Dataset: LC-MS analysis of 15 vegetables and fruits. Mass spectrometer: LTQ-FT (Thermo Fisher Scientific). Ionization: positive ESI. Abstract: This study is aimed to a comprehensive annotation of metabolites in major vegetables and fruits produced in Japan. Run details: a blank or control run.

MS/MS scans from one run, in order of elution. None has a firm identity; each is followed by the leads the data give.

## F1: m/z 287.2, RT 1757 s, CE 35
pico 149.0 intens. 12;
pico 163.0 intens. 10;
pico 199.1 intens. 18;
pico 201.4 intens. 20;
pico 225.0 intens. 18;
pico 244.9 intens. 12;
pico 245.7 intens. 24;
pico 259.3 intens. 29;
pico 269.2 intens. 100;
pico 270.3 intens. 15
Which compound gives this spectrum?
Best ion formula, uncertain: C16H31O4+. This spectrum alone may not be enough to confirm it.

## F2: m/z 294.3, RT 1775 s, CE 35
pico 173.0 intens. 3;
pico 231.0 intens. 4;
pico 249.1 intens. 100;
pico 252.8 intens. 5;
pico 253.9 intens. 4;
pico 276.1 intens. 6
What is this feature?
Best ion formula, uncertain: C15H36NO4+. This spectrum alone may not be enough to confirm it.

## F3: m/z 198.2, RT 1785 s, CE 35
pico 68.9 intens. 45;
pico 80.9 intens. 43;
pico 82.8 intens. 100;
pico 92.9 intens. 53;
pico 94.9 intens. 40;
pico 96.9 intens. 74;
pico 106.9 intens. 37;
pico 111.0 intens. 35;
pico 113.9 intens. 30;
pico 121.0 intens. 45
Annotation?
Best ion formula, uncertain: C12H24NO+. This spectrum alone may not be enough to confirm it.

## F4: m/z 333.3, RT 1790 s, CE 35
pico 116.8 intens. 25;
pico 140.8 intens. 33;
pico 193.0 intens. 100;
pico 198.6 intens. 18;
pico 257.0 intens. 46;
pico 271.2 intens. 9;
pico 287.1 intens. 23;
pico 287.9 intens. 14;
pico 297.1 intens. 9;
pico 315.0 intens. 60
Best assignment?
Best ion formula, uncertain: C19H41O4+. This spectrum alone may not be enough to confirm it.

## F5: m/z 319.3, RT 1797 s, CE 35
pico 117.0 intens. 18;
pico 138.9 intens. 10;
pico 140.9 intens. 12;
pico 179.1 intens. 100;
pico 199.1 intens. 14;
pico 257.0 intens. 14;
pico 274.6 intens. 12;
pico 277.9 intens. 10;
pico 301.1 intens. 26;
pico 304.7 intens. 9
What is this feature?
Best ion formula, uncertain: C18H39O4+. This spectrum alone may not be enough to confirm it.

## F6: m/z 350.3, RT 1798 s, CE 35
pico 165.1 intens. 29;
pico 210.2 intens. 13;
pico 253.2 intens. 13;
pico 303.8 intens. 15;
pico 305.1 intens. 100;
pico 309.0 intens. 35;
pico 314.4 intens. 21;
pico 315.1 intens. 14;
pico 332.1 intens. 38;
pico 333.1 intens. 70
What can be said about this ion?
Best ion formula, uncertain: C19H44NO4+. This spectrum alone may not be enough to confirm it.

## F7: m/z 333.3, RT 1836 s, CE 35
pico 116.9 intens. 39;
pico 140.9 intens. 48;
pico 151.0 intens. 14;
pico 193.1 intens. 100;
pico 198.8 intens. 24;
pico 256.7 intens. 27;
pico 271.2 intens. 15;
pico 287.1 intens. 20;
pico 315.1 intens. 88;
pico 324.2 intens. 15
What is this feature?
Best ion formula, uncertain: C19H41O4+. This spectrum alone may not be enough to confirm it.

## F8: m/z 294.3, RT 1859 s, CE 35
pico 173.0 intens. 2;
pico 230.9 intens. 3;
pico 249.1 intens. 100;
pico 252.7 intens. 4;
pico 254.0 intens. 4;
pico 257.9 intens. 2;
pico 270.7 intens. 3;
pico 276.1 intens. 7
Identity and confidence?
Best ion formula, uncertain: C15H36NO4+. This spectrum alone may not be enough to confirm it.

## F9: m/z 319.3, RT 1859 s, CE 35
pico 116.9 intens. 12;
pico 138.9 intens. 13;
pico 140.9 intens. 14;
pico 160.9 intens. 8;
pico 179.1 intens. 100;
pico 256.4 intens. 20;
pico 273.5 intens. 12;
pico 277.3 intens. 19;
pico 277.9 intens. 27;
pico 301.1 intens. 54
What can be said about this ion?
Best ion formula, uncertain: C18H39O4+. This spectrum alone may not be enough to confirm it.

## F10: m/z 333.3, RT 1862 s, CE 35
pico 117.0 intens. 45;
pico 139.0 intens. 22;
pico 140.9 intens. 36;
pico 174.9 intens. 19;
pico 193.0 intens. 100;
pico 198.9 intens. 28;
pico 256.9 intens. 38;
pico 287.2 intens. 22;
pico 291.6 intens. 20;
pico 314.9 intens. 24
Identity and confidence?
Best ion formula, uncertain: C19H41O4+. This spectrum alone may not be enough to confirm it.

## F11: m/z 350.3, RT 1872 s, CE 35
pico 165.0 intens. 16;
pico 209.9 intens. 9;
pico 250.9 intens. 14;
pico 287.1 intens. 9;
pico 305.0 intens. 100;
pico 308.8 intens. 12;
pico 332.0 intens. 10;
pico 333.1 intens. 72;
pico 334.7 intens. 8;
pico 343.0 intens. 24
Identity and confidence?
Best ion formula, uncertain: C19H44NO4+. This spectrum alone may not be enough to confirm it.

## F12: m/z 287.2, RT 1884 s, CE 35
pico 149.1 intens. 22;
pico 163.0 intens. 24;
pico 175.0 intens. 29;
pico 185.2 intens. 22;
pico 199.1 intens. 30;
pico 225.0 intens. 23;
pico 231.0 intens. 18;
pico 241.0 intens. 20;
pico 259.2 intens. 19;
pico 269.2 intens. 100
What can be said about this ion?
Best ion formula, uncertain: C16H31O4+. This spectrum alone may not be enough to confirm it.

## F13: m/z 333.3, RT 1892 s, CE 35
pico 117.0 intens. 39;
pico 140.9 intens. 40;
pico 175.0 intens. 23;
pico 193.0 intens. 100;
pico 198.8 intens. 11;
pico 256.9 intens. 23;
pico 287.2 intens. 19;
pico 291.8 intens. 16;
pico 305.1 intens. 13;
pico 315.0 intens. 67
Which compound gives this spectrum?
Best ion formula, uncertain: C19H41O4+. This spectrum alone may not be enough to confirm it.

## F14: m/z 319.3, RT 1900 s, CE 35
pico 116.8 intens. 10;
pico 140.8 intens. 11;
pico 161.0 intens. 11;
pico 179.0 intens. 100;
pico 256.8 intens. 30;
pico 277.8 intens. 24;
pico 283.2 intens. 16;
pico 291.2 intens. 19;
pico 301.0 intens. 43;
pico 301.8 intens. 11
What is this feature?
Best ion formula, uncertain: C18H39O4+. This spectrum alone may not be enough to confirm it.

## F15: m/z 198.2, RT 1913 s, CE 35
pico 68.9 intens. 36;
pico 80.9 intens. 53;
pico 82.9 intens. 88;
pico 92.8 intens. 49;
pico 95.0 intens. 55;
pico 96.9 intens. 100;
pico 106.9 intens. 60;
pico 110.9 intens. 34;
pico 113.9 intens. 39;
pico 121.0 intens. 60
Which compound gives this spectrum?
Best ion formula, uncertain: C12H24NO+. This spectrum alone may not be enough to confirm it.

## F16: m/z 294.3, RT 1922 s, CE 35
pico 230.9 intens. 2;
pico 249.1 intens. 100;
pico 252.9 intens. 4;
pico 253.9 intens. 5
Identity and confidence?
Best ion formula, uncertain: C15H36NO4+. This spectrum alone may not be enough to confirm it.

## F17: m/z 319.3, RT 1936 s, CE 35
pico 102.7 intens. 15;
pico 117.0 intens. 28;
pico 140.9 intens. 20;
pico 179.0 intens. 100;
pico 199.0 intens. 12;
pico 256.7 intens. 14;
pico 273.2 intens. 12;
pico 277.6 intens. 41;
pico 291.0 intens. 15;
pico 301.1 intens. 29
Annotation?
Best ion formula, uncertain: C18H39O4+. This spectrum alone may not be enough to confirm it.

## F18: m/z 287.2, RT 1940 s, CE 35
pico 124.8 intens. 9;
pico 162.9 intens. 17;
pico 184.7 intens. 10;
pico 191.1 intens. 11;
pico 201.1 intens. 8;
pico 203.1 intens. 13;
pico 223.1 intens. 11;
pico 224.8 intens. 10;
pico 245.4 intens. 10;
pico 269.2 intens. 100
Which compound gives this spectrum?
Best ion formula, uncertain: C16H31O4+. This spectrum alone may not be enough to confirm it.

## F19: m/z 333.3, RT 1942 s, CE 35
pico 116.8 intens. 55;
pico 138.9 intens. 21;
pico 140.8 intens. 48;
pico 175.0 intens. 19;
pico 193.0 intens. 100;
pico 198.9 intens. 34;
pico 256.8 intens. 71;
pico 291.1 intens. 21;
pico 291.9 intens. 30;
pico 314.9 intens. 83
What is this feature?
Best ion formula, uncertain: C19H41O4+. This spectrum alone may not be enough to confirm it.

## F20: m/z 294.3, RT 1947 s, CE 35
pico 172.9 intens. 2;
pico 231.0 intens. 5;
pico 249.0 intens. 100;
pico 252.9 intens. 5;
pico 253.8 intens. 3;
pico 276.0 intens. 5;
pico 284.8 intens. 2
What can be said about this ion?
Best ion formula, uncertain: C15H36NO4+. This spectrum alone may not be enough to confirm it.

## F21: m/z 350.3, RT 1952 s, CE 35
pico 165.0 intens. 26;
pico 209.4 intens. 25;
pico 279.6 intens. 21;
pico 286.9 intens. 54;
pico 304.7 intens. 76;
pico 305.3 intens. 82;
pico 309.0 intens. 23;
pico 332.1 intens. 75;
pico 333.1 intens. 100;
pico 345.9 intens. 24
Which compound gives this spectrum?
Best ion formula, uncertain: C19H44NO4+. This spectrum alone may not be enough to confirm it.

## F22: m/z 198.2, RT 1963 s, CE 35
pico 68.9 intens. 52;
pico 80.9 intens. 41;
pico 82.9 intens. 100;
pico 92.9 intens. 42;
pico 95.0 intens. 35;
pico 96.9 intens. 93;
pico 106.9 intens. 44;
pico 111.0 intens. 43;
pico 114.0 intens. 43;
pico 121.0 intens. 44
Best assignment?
Best ion formula, uncertain: C12H24NO+. This spectrum alone may not be enough to confirm it. The spectrum may be mixed.

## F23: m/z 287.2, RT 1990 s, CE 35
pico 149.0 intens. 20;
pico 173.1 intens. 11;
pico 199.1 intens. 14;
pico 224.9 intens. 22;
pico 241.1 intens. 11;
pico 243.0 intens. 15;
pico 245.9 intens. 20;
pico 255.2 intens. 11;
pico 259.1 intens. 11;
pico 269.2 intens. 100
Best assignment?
Best ion formula, uncertain: C16H31O4+. This spectrum alone may not be enough to confirm it.

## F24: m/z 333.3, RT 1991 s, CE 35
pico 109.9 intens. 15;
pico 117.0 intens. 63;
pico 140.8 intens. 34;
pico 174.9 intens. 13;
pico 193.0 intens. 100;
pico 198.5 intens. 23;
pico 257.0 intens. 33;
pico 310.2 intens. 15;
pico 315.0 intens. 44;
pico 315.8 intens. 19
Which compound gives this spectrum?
Best ion formula, uncertain: C19H41O4+. This spectrum alone may not be enough to confirm it.

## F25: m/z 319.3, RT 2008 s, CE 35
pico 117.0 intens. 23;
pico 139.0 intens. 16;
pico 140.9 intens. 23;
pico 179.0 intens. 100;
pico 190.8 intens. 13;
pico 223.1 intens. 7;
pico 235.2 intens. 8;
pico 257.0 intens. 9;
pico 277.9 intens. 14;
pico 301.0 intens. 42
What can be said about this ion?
Best ion formula, uncertain: C18H39O4+. This spectrum alone may not be enough to confirm it.

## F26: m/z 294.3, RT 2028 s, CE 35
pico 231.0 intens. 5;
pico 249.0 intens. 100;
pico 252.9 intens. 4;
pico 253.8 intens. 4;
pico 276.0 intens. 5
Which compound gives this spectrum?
Best ion formula, uncertain: C15H36NO4+. This spectrum alone may not be enough to confirm it.

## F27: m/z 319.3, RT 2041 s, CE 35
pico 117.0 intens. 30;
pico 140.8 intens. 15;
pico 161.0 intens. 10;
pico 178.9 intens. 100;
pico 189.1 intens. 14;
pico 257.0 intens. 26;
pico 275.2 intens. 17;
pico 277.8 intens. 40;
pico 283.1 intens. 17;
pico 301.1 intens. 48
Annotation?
Best ion formula, uncertain: C18H39O4+. This spectrum alone may not be enough to confirm it.

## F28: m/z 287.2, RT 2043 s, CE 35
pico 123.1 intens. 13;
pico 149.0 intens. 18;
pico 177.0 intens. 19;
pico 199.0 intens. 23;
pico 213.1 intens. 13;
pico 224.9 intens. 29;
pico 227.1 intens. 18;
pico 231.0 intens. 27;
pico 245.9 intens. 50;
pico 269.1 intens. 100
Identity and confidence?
Best ion formula, uncertain: C16H31O4+. This spectrum alone may not be enough to confirm it.

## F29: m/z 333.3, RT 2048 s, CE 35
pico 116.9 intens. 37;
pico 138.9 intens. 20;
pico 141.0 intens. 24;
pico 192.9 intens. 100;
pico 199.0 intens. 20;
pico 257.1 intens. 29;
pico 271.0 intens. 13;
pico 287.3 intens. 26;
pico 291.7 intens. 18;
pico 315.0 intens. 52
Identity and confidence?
Best ion formula, uncertain: C19H41O4+. This spectrum alone may not be enough to confirm it.

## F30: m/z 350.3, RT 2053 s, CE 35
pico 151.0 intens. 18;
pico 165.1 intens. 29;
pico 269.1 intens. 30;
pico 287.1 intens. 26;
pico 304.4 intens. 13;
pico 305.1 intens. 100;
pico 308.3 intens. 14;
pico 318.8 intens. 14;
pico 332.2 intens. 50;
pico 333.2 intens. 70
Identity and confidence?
Best ion formula, uncertain: C19H44NO4+. This spectrum alone may not be enough to confirm it.
